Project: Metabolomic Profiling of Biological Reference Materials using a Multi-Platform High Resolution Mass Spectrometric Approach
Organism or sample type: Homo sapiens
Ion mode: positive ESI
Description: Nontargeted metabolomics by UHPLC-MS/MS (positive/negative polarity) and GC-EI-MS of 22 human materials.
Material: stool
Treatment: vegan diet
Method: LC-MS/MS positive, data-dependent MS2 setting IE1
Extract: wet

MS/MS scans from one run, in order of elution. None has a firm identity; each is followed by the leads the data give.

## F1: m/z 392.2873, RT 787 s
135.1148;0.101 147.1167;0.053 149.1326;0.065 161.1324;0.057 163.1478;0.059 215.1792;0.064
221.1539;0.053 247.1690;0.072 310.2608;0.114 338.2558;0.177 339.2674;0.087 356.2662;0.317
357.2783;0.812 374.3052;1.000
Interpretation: Tentative composition C24H39O4+. The selected precursor is its M+1 isotope peak.

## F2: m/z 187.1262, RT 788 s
55.0547;0.049[C4H7+] 74.9808;0.042 83.0856;0.211[C6H11+] 88.0215;1.000[C3H6NS+ loss of C6H13N] 92.0809;0.075 111.0440;0.073
128.1068;0.053 131.0856;0.082 142.0686;0.071[C7H12NS+ loss of C2H7N] 145.1012;0.137 159.0805;0.062 159.1161;0.086
169.1009;0.052 187.1264;0.951[C9H19N2S+ precursor]
Interpretation: Tentatively 3-cyclohexyl-1,1-dimethylthiourea, CN(C)C(=S)NC1CCCCC1 (C9H18N2S, [M+H]+).
Structure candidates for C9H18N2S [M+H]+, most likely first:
  3-cyclohexyl-1,1-dimethylthiourea, CN(C)C(=S)NC1CCCCC1 (53%)
  not listed (47%)

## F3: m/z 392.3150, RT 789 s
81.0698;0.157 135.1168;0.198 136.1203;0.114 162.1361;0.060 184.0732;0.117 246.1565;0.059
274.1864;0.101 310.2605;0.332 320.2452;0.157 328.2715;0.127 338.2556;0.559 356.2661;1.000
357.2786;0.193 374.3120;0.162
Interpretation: Tentative composition C24H42NO3+. A better scan would help confirm this. Much of the strong signal is not assigned to this ion.

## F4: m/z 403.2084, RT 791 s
199.0956;0.034[C10H15O4+] 231.0625;0.057[C11H12NaO4+] 301.1412;0.051[C16H22NaO4+] 309.1458;0.154 339.1940;0.035[C20H28NaO3+ loss of CH2O2 + H2O] 349.1772;0.777
349.2141;0.031 367.1878;0.330 385.1982;0.433[C21H30NaO5+ loss of H2O] 403.2086;1.000[C21H32NaO6+ precursor]
Interpretation: Tentative composition C21H32NaO6+.
Structure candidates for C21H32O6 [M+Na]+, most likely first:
  CC(C)CC(=O)C1=C(O)C2(O)C(CC3C(C)(C)C(C(C)(C)O)CC32O)C1=O (10%)
  not listed (90%)

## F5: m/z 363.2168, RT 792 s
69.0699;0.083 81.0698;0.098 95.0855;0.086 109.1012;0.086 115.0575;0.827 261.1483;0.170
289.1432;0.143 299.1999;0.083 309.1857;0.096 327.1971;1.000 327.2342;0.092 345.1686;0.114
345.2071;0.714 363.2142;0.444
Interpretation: Tentative composition C21H31O5+. A better scan would help confirm this.

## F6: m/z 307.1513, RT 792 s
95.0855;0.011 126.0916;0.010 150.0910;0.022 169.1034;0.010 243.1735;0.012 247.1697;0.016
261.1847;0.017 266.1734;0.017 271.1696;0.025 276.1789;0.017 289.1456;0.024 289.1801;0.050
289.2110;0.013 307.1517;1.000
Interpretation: Tentative composition C15H24NaO5+. A better scan would help confirm this.

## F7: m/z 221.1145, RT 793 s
81.0697;0.209[C6H9+] 95.0857;0.191[C7H11+] 109.1012;0.163[C8H13+] 119.0856;0.208[C9H11+] 121.1008;0.165[C9H13+] 137.0597;0.431[C8H9O2+ loss of C3H9NaO]
147.1166;0.168[C11H15+ loss of H3NaO3] 156.9693;0.263 161.1325;0.385 175.1488;0.320 185.1323;0.170 193.1587;0.139
203.1426;0.493 221.1155;1.000[C11H18NaO3+ precursor]
Interpretation: Tentative composition C11H18NaO3+.

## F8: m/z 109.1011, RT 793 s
53.0389;0.172[C4H5+ loss of C4H8] 55.0546;0.081[C4H7+ loss of C4H6] 67.0543;0.941[C5H7+ loss of C3H6] 74.9977;0.045 79.0541;0.083[C6H7+ loss of C2H6] 81.0335;0.295
81.0699;0.310[C6H9+ loss of C2H4] 86.0063;0.523 87.0039;0.047 95.0115;0.152 107.0855;0.038 109.1012;1.000[C8H13+ precursor]
Interpretation: Tentative composition C8H13+.

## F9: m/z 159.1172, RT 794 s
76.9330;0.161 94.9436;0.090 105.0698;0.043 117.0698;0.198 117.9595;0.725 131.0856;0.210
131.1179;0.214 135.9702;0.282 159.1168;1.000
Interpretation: Ion formula C12H15+; adduct and structure open. A better scan would help confirm this.

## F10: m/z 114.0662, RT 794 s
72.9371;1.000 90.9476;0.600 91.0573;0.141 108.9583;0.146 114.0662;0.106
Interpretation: Tentative composition C4H8N3O+. The call may need more than this one scan. Much of the strong signal is not assigned to this ion.

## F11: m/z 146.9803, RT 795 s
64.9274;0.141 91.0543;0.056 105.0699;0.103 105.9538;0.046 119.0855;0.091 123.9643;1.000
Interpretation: No annotation.

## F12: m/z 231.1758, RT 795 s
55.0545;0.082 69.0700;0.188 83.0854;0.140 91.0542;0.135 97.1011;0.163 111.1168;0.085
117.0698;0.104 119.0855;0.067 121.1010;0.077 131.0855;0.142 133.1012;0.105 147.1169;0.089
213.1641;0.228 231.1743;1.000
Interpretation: Fragments with one fitting formula: 147.1169 C11H15+, 133.1012 C10H13+, 131.0855 C10H11+, 121.1010 C9H13+, 119.0855 C9H11+, 117.0698 C9H9+, 111.1168 C8H15+, 97.1011 C7H13+, 91.0542 C7H7+, 83.0854 C6H11+, 69.0700 C5H9+, 55.0545 C4H7+. Possible markers: 91.0542 (benzyl or tropylium).

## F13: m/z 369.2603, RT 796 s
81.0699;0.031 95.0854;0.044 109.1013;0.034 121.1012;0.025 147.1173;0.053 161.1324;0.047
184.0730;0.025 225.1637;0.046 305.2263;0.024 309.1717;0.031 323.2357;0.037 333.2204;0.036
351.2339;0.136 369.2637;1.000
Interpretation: Fragments with one fitting formula: 161.1324 C12H17+, 147.1173 C11H15+, 121.1012 C9H13+, 109.1013 C8H13+, 95.0854 C7H11+, 81.0699 C6H9+.

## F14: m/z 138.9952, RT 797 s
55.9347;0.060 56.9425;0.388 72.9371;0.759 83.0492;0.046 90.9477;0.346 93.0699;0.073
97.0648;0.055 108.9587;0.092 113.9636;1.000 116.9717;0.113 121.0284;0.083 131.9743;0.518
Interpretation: Reads as inorganic or metal-containing ion.

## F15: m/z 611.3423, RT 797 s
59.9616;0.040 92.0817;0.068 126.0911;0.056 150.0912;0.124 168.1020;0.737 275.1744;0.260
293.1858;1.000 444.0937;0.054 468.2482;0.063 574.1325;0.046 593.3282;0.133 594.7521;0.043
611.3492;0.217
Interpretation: Fragments with one fitting formula: 168.1020 C9H14NO2+, 150.0912 C9H12NO+, 126.0911 C7H12NO+. Candidate ion formulas, none certain: C33H47N4O7+ (63% of fragment height).

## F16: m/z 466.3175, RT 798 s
126.0221;0.455 135.1169;0.138[C10H15+] 144.0444;1.000[C9H6NO+] 159.1172;0.094[C12H15+] 227.1802;0.109[C17H23+] 291.1708;0.125
294.3143;0.167 319.2429;0.172[C24H31+] 323.2727;0.157[C24H35+] 337.2509;0.486 341.2828;0.286[C24H37O+] 412.2836;0.946[C26H38NO3+ loss of 3 H2O]
430.2968;0.163 448.3094;0.096
Interpretation: Tentatively glycocholic acid, CC(CCC(=O)NCC(=O)O)C1CCC2C3C(O)CC4CC(O)CCC4(C)C3CC(O)C12C or a related isomer (C26H43NO6, [M+H]+).

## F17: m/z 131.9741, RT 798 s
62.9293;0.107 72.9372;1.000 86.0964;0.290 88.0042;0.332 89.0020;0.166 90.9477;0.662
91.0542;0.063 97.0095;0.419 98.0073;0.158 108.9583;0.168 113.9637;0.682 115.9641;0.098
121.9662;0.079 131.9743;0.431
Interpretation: Reads as iron adduct ion (FeC2H6NO2+).

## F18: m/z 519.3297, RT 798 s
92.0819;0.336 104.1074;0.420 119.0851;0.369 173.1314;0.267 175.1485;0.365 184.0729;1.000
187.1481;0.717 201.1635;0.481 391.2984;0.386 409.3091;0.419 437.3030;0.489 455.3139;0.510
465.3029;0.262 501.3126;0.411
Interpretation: Precursor loses CH2O2 + H2O to 455.3139. Fragments with one fitting formula: 119.0851 C9H11+, 104.1074 C5H14NO+. Possible markers: 104.1074 (choline).

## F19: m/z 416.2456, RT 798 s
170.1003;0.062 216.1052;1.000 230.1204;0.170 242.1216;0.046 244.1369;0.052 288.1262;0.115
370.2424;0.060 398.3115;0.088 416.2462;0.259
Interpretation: Candidate ion formulas, none certain: C21H38NO5S+ (69% of fragment height). The first would be C21H37NO5S as [M+H]+. Under C21H38NO5S+: peaks explained: 288.1262 C13H22NO4S+, 244.1369 C12H22NO2S+, 242.1216 C12H20NO2S+, 230.1204 C11H20NO2S+, 216.1052 C10H18NO2S+, 170.1003 C9H16NS+.

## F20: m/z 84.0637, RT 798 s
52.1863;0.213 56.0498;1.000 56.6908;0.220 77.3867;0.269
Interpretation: Ion C4H7N2+, likely [M+H]+ of C4H6N2; structure open. The selected precursor is its M+1 isotope peak.

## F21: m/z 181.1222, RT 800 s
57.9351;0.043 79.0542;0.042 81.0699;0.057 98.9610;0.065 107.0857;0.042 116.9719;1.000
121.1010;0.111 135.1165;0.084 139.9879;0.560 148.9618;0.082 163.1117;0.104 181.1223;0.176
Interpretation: [M+H]+ of C11H16O2, probably Dihydroactinidiolide, CC1(C)CCCC2(C)OC(=O)C=C12. Much of the strong signal is not assigned to this ion.

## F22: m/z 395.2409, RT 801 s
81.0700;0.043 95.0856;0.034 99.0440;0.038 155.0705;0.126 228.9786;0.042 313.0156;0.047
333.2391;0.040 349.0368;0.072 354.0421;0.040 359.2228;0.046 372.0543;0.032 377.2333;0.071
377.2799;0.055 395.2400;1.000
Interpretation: Tentative composition C20H36NaO6+. A better scan would help confirm this.

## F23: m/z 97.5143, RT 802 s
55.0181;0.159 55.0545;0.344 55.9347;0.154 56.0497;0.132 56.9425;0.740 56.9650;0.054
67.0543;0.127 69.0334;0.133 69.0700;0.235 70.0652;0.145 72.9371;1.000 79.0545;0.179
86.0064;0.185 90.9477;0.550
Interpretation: Unknown.

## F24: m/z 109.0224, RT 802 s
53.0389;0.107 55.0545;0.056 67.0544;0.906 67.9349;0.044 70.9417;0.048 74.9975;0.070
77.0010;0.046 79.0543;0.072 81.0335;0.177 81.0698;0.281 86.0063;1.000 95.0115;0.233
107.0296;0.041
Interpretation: Unknown.

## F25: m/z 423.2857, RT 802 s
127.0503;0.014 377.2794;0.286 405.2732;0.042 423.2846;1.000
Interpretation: Ion formula C26H40NaO3+; adduct and structure open. Another ion of the same compound would help confirm this.

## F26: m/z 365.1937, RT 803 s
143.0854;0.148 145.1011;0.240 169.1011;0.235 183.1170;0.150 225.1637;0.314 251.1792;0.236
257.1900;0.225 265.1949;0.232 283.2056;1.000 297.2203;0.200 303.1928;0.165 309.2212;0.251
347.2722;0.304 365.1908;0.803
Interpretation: Tentative composition C18H30NaO6+. A better scan would help confirm this.

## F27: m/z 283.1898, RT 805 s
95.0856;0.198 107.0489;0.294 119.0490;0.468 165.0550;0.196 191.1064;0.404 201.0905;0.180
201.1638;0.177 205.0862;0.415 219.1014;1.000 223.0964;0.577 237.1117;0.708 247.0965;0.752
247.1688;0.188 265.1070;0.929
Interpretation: Ion formula C16H27O4+; adduct and structure open. Another ion of the same compound would help confirm this. Much of the strong signal is not assigned to this ion.

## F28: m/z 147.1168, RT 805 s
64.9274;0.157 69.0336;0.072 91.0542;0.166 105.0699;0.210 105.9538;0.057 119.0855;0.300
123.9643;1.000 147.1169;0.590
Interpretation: Tentative composition C11H15+.

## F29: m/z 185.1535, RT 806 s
57.0702;0.577[C4H9+] 69.0698;0.334[C5H9+] 81.0699;0.212[C6H9+] 83.0853;0.319[C6H11+] 87.0440;0.180[C4H7O2+ loss of C7H14] 93.0698;0.218[C7H9+ loss of C4H12O2]
107.0854;0.218[C8H11+ loss of C3H10O2] 109.1012;0.165[C8H13+ loss of C3H8O2] 120.9645;0.329 121.1012;0.223[C9H13+ loss of C2H8O2] 143.9808;0.208 149.1327;0.295[C11H17+ loss of 2 H2O]
167.1433;0.792[C11H19O+ loss of H2O] 185.1535;1.000[C11H21O2+ precursor]
Interpretation: Ion C11H21O2+, likely [M+H]+ of C11H20O2; structure open.
